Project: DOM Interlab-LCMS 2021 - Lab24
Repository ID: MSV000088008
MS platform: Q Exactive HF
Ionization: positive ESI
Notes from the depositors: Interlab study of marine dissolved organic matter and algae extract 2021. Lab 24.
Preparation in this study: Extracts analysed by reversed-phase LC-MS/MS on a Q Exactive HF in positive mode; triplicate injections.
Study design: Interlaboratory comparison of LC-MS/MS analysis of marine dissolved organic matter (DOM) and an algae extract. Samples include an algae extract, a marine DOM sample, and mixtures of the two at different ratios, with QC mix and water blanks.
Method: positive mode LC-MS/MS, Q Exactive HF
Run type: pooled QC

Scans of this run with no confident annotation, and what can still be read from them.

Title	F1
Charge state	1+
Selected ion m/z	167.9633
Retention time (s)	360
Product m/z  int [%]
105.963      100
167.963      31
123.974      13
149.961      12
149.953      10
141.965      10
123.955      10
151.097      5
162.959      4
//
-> Likely inorganic or metal-containing ion. Confidence 0.80.

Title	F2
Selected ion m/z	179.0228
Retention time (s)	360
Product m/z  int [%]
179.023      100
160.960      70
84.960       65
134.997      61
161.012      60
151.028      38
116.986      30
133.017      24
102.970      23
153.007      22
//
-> Likely calcium adduct ion: CaC4H11O5+. Confidence 0.92.

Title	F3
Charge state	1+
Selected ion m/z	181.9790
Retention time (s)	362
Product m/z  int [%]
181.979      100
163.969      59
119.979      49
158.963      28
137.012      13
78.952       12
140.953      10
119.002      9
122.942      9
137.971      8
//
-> Likely inorganic or metal-containing ion. Confidence 0.80.

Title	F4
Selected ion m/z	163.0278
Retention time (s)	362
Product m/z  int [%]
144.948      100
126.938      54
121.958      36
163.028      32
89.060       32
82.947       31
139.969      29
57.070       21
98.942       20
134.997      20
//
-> Likely calcium adduct ion: CaC4H11O4+. This scan alone may not settle the call. Confidence 0.78.

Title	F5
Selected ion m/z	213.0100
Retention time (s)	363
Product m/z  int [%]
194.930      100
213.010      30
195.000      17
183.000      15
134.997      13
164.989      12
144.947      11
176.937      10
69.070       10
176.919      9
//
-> Neutral losses: H2O to 195.000, CH2O to 183.000, C5H8 to 144.947.

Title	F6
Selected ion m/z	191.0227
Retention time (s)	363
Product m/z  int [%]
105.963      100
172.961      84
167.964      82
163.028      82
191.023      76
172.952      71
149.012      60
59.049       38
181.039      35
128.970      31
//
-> Likely metal adduct ion. Confidence 0.61.

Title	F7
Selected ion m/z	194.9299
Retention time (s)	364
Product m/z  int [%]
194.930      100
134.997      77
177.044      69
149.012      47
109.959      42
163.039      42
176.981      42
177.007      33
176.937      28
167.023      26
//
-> Not annotated.

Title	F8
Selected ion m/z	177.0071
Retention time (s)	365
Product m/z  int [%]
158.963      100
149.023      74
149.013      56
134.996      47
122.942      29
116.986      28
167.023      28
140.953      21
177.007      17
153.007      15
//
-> Likely calcium adduct ion: CaC4H9O5+. Confidence 0.70.
